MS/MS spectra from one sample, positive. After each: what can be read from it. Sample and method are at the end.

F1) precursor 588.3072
70.0671;10
84.0460;3
86.0956;4
120.0807;8 <C8H10N+>
129.1015;5 <C6H13N2O+>
166.0868;32 <C9H12NO2+>
169.1346;80 <C9H17N2O+>
170.1387;9
181.0980;18 <C9H13N2O2+>
197.1298;75 <C10H17N2O2+>
198.1312;10
209.0927;27 <C10H13N2O3+>
227.1089;5
229.1201;6
263.1404;100 <C14H19N2O3+>
264.1431;17
298.1759;4 <C14H24N3O4+>
326.1726;62
327.1765;8
374.1726;10 <C19H24N3O5+>
392.1829;13
588.3079;23 <C29H42N5O8+ (precursor)>
Which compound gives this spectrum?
[M+H]+ of C29H41N5O8; probably CC(C)C(NC(=O)C1CCCN1)C(=O)NC(CCC(=O)O)C(=O)N1CCCC1C(=O)NC(Cc1ccccc1)C(=O)O or a near isomer. Class: Polypeptides. Eluted at 215 s.
Structure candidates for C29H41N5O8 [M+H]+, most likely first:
- CC(C)C(NC(=O)C1CCCN1)C(=O)NC(CCC(=O)O)C(=O)N1CCCC1C(=O)NC(Cc1ccccc1)C(=O)O 80%
- none of these 20%

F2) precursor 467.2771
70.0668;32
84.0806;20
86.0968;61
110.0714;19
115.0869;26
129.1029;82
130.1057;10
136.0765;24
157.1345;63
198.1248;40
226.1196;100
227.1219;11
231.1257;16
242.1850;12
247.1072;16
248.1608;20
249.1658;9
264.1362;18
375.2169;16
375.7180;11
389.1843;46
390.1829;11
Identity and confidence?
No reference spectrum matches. No formula scored well. By mass alone: 157.1345 C8H17N2O+, 136.0765 C8H10NO+, 129.1029 C6H13N2O+, 115.0869 C5H11N2O+, 86.0968 C5H12N+, 84.0806 C5H10N+. Possible markers: 136.0765 (tyrosine immonium), 86.0968 (leucine or isoleucine immonium), 84.0806 (lysine or pipecolate immonium). Eluted at 207 s.

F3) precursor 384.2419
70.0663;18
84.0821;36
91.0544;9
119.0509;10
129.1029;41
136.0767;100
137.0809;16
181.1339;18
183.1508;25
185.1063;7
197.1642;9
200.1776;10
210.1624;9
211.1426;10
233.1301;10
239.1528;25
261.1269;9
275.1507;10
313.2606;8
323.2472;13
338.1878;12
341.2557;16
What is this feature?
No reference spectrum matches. No formula scored well. By mass alone: 136.0767 C8H10NO+, 129.1029 C6H13N2O+, 91.0544 C7H7+, 70.0663 C4H8N+. Possible markers: 136.0767 (tyrosine immonium), 70.0663 (proline immonium). Eluted at 225 s.

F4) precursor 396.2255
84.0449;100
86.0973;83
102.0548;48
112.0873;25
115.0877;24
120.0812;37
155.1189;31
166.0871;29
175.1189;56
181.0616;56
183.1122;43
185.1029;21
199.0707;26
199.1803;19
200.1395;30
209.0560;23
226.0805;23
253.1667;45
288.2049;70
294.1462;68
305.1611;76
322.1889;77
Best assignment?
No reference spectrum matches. No formula scored well. Precursor loses C3H9NO2 to 305.1611. By mass alone: 155.1189 C8H15N2O+, 120.0812 C8H10N+, 115.0877 C5H11N2O+, 102.0548 C4H8NO2+, 86.0973 C5H12N+, 84.0449 C4H6NO+. Possible markers: 120.0812 (phenylalanine immonium), 86.0973 (leucine or isoleucine immonium), 84.0449 (glutamate or glutamine fragment). Eluted at 231 s.

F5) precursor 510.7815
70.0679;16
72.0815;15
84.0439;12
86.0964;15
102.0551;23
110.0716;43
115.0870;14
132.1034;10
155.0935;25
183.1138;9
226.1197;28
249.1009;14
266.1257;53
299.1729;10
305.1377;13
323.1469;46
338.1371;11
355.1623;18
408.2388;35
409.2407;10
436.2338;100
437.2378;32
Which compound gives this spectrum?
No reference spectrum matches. No formula scored well. By mass alone: 115.0870 C5H11N2O+, 102.0551 C4H8NO2+, 86.0964 C5H12N+, 84.0439 C4H6NO+, 72.0815 C4H10N+. Eluted at 212 s.

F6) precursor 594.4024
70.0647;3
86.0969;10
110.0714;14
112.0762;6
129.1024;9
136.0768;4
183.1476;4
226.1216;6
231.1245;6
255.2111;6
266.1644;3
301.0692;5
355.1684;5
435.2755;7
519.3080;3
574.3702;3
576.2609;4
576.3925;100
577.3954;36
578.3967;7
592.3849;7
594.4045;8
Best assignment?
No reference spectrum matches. No formula scored well. Precursor loses H2O to 576.3925. By mass alone: 86.0969 C5H12N+. Eluted at 232 s.

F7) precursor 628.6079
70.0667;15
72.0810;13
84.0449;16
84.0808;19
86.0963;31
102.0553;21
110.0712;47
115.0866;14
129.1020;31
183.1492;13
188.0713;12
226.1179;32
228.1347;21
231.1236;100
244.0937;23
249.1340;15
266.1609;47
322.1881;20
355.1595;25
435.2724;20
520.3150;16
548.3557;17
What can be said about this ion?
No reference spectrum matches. No formula scored well. By mass alone: 115.0866 C5H11N2O+, 102.0553 C4H8NO2+, 86.0963 C5H12N+, 84.0808 C5H10N+, 84.0449 C4H6NO+, 72.0810 C4H10N+. Possible markers: 86.0963 (leucine or isoleucine immonium), 84.0808 (lysine or pipecolate immonium), 84.0449 (glutamate or glutamine fragment). Eluted at 233 s.

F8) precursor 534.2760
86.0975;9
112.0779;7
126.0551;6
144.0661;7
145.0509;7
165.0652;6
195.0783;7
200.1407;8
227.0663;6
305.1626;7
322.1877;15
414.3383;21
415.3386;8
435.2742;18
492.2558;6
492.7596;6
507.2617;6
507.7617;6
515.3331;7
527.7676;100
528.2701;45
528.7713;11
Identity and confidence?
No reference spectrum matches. No formula scored well. By mass alone: 144.0661 C6H10NO3+, 86.0975 C5H12N+. Eluted at 230 s.

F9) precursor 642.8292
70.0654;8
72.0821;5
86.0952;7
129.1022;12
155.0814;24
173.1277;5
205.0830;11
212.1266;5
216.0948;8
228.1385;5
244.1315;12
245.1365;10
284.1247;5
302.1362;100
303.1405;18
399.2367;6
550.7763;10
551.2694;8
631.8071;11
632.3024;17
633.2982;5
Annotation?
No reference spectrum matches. No formula scored well. By mass alone: 86.0952 C5H12N+, 70.0654 C4H8N+. Eluted at 207 s.

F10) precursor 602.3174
86.0971;15 <C5H12N+>
87.0565;13 <C3H7N2O+>
129.1039;8
183.1124;9 <C9H15N2O2+>
199.0717;10
200.1418;28 <C14H18N+>
216.0982;31
226.0847;16
227.0691;7
228.1360;19
244.0940;100
245.0962;11
245.1876;10 <C12H25N2O3+>
294.1499;7
323.1014;7
324.0878;8
341.1110;14 <C13H17N4O7+>
358.1360;57 <C13H20N5O7+>
359.1338;10 <C16H23O9+>
367.1624;7
443.2314;8
471.2231;15
Annotation?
Tentatively CC(C)CC(NC(=O)C(CC(C)C)NC(=O)C(CC(N)=O)NC(=O)C(CCC(=O)O)NC(=O)C(N)CC(N)=O)C(=O)O or a related isomer (C25H43N7O10, [M+H]+). Eluted at 209 s.
Structure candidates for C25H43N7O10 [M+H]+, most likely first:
- CC(C)CC(NC(=O)C(CC(C)C)NC(=O)C(CC(N)=O)NC(=O)C(CCC(=O)O)NC(=O)C(N)CC(N)=O)C(=O)O 18%
- CCC(C)C(NC(=O)C(CC(N)=O)NC(=O)C(CCC(=O)O)NC(=O)C(N)CC(N)=O)C(=O)NC(CC(C)C)C(=O)O (in silico) 3%
- none of these 79%

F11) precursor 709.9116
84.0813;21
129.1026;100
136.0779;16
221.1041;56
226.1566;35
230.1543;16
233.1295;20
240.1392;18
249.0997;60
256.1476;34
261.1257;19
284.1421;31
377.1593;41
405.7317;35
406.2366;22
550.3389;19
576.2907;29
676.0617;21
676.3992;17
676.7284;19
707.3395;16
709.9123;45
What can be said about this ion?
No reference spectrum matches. No formula scored well. By mass alone: 84.0813 C5H10N+. Possible markers: 84.0813 (lysine or pipecolate immonium). Eluted at 226 s.

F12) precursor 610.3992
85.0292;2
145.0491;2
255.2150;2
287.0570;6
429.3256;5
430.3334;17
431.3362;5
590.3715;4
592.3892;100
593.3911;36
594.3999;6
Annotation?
C33H56NO9+; most likely C33H55NO9 as [M+H]+. No structure assigned. Eluted at 211 s.

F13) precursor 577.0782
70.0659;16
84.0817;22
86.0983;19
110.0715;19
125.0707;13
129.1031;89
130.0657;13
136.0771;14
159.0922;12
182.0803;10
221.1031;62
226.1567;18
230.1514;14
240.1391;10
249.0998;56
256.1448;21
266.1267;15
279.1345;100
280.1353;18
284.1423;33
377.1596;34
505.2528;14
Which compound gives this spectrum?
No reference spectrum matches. No formula scored well. By mass alone: 130.0657 C9H8N+, 129.1031 C6H13N2O+, 84.0817 C5H10N+, 70.0659 C4H8N+. Possible markers: 84.0817 (lysine or pipecolate immonium), 70.0659 (proline immonium). Eluted at 208 s.

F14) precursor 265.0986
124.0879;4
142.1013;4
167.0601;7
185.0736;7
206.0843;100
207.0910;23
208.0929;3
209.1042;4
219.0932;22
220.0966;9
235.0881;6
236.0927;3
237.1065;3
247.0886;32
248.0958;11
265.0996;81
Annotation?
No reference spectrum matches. No formula scored well. Precursor loses H2O to 247.0886, CH2O2 to 219.0932. Eluted at 227 s.

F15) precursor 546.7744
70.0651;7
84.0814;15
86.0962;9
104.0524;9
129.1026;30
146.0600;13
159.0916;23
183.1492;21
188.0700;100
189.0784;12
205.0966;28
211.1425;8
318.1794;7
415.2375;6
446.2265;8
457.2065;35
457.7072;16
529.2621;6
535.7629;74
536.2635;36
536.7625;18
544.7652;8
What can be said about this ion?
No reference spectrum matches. No formula scored well. By mass alone: 86.0962 C5H12N+, 84.0814 C5H10N+, 70.0651 C4H8N+. Eluted at 233 s.

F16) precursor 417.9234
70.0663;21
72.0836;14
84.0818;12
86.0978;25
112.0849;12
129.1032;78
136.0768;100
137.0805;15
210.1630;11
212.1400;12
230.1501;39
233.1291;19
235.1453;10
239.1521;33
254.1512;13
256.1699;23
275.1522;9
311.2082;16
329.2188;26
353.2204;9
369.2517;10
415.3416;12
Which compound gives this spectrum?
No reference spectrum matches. No formula scored well. By mass alone: 136.0768 C8H10NO+, 129.1032 C6H13N2O+, 84.0818 C5H10N+, 70.0663 C4H8N+. Possible markers: 136.0768 (tyrosine immonium), 70.0663 (proline immonium). Eluted at 229 s.

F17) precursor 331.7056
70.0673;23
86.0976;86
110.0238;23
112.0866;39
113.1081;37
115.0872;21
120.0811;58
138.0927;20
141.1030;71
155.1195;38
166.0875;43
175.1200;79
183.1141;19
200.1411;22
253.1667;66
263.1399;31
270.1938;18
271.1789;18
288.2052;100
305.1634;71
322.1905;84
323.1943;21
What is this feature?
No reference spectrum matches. No formula scored well. By mass alone: 120.0811 C8H10N+, 115.0872 C5H11N2O+, 113.1081 C6H13N2+, 110.0238 C5H4NO2+, 86.0976 C5H12N+. Possible markers: 120.0811 (phenylalanine immonium), 86.0976 (leucine or isoleucine immonium). Eluted at 226 s.

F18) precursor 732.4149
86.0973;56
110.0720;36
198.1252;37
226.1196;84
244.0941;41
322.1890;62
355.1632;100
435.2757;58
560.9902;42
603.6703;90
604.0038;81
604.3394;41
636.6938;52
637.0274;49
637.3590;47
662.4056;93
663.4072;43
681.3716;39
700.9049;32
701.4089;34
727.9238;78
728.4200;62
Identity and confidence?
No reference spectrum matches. No formula scored well. By mass alone: 86.0973 C5H12N+. Possible markers: 86.0973 (leucine or isoleucine immonium). Eluted at 228 s.

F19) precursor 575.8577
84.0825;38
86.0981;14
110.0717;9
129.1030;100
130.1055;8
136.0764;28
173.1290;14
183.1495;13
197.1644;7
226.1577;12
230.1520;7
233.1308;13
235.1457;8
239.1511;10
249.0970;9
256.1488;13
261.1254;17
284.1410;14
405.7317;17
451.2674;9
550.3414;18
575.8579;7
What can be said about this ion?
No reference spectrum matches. No formula scored well. By mass alone: 136.0764 C8H10NO+, 129.1030 C6H13N2O+. Possible markers: 136.0764 (tyrosine immonium). Eluted at 225 s.

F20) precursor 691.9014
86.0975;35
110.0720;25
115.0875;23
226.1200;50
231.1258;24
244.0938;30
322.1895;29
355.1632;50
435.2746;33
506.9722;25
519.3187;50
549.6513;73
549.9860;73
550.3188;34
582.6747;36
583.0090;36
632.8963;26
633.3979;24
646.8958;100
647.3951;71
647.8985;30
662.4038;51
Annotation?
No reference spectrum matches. No formula scored well. By mass alone: 115.0875 C5H11N2O+, 86.0975 C5H12N+. Possible markers: 86.0975 (leucine or isoleucine immonium). Eluted at 228 s.

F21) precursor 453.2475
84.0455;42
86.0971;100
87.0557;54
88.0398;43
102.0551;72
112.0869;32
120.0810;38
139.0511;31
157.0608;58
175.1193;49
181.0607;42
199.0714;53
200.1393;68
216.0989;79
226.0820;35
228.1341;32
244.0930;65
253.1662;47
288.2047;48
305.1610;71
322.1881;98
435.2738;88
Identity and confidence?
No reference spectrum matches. No formula scored well. By mass alone: 120.0810 C8H10N+, 102.0551 C4H8NO2+, 88.0398 C3H6NO2+, 87.0557 C3H7N2O+, 86.0971 C5H12N+, 84.0455 C4H6NO+. Possible markers: 120.0810 (phenylalanine immonium), 86.0971 (leucine or isoleucine immonium), 84.0455 (glutamate or glutamine fragment). Eluted at 231 s.

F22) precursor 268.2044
80.0518;4
81.0454;71 <C4H5N2+>
82.0526;4
83.0633;4
95.0624;28
96.0651;4
107.0605;37 <C6H7N2+>
124.0875;85 <C6H10N3+>
125.0718;100 <C6H9N2O+>
126.0750;6
142.0989;68
168.0658;4
206.0837;4
207.0876;8
248.0913;9
250.1936;98
251.1980;10
266.1021;12
268.2018;6 <C14H26N3O2+ (precursor)>
Identity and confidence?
Tentatively CCCCCCCC(=O)NC(CO)Cc1cnc[nH]1 (C14H25N3O2, [M+H]+). Class: Fatty Acyls. Eluted at 225 s.
Structure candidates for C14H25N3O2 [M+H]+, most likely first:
- CCCCCCCC(=O)NC(CO)Cc1cnc[nH]1 64%
- none of these 36%

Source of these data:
Source given for the study: food metagenome
Mass spectrometer: maXis
Preparation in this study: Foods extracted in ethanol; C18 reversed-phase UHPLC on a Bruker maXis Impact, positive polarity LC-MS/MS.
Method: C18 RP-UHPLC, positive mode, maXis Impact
Dose: 10x dilution
Extract: ethanol
Material: food
Title: FOOD Project - Plate 1
Keywords: Global FoodOmics, plate_1, simple and complex
